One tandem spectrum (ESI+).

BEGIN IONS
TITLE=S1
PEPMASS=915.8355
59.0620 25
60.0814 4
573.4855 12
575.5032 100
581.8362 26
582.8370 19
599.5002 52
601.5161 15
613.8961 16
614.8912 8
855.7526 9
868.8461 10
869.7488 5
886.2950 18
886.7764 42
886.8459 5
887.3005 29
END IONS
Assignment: Best ion formula, uncertain: C59H111O6+. Elutes at 615 s.

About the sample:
Organism or sample type: Mus musculus
Time: 10 months
Treatment: maternal Mediterranean diet plus BPA
Material: plasma
Title: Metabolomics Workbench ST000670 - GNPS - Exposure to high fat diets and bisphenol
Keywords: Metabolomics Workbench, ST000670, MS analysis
